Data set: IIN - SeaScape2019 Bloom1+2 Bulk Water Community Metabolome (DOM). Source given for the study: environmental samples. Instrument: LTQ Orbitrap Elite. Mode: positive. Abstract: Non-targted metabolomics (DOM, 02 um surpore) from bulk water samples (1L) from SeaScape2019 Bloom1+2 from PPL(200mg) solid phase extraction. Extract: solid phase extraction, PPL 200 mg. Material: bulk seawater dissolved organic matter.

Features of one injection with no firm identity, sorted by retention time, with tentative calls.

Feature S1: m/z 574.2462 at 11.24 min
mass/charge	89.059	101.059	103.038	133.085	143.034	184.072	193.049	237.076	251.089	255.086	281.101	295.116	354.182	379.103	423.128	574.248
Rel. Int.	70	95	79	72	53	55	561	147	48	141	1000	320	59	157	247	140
ion	C4H9O2+	C5H9O2+	C4H7O3+	C6H13O3+	C6H7O4+	-	C10H9O4+	C12H13O5+	-	C12H15O6+	C14H17O6+	C15H19O6+	-	-	-	precursor
-> C26H40NO13+; most likely C26H36O13 as [M+NH4]+. No structure assigned.

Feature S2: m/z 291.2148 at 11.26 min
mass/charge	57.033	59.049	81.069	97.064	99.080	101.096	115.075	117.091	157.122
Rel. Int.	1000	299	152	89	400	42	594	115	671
ion	C3H5O+	C3H7O+	C6H9+	C6H9O+	C6H11O+	C6H13O+	C6H11O2+	C6H13O2+	C9H17O2+
-> [M+H]+ of C15H30O5; a weak lead is C=CCOCC(C)OCC(C)OCC(C)OCC(C)O or something close to it.
Ranked candidates for C15H30O5 [M+H]+: C=CCOCC(C)OCC(C)OCC(C)OCC(C)O (0.40) | 2-[2-[2-(2-prop-2-enoxypropoxy)propoxy]propoxy]propan-1-ol, C=CCOC(C)COC(C)COC(C)COC(C)CO (0.18) | other (0.42)

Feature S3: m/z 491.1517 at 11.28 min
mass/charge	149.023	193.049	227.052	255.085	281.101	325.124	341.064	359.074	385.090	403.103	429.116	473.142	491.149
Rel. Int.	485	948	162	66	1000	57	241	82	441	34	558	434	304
ion	C8H5O3+	C10H9O4+	-	C12H15O6+	C14H17O6+	-	C18H13O7+	C18H15O8+	C20H17O8+	-	C22H21O9+	C24H25O10+	precursor
-> [M+H]+ of C24H26O11; a weak lead is O=C(OCCO)c1ccc(C(=O)OCCOC(=O)c2ccc(C(=O)OCCOCCO)cc2)cc1 or something close to it.
Ranked candidates for C24H26O11 [M+H]+: O=C(OCCO)c1ccc(C(=O)OCCOC(=O)c2ccc(C(=O)OCCOCCO)cc2)cc1 (0.24) | other (0.76)

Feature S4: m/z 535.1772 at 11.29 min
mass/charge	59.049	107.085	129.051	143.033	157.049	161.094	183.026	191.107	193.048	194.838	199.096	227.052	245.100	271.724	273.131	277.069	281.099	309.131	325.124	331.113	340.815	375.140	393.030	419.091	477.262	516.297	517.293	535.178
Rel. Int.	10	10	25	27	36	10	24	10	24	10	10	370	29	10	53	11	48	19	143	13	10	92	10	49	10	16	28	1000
ion	-	-	C4H10NaO3+	C6H7O4+	C7H9O4+	-	C6H8NaO5+	-	C10H9O4+	-	-	C8H12NaO6+	-	-	C13H21O6+	-	C12H18NaO6+	C16H21O6+	C14H22NaO7+	-	-	C18H24NaO7+	-	-	-	-	-	precursor
-> Best ion formula, uncertain: C24H32NaO12+.

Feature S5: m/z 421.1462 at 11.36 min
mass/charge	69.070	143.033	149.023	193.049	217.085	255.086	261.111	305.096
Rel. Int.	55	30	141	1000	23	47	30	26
ion	C5H9+	-	C8H5O3+	C10H9O4+	-	C12H15O6+	-	-
-> Best ion formula, uncertain: C19H26NaO9+. Another ion of the same compound would help confirm this.

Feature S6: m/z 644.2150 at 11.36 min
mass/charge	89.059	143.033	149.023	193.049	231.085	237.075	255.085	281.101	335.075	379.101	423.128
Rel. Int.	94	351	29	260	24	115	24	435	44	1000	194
ion	C4H9O2+	C6H7O4+	-	C10H9O4+	-	C12H13O5+	-	C14H17O6+	C16H15O8+	C18H19O9+	C20H23O10+
-> [M+NH4]+ of C28H34O16; a weak lead is O=C(O)C=CC(=O)OCCOCCOCCOC(=O)c1ccc(C(=O)OCCOCCOCCOC(=O)C=CC(=O)O)cc1 or something close to it.

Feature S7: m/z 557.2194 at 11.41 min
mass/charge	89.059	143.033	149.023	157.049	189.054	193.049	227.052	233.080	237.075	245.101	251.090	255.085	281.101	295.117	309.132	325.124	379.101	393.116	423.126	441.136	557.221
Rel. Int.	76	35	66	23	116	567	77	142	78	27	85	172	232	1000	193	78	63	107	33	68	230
ion	C4H9O2+	-	C8H5O3+	-	C11H9O3+	C10H9O4+	-	C13H13O4+	C12H13O5+	-	C13H15O5+	C12H15O6+	C14H17O6+	C15H19O6+	C16H21O6+	-	C18H19O9+	C19H21O9+	-	-	precursor
-> Best ion formula, uncertain: C26H37O13+. Another ion of the same compound would help confirm this.

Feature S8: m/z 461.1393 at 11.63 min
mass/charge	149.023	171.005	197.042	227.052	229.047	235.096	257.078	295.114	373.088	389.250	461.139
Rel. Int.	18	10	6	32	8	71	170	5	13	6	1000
ion	C8H5O3+	-	-	C8H12NaO6+	C11H10NaO4+	C13H15O4+	C13H14NaO4+	-	C17H18NaO8+	-	precursor
-> C21H26NaO10+; most likely C21H26O10 as [M+Na]+. No structure assigned.
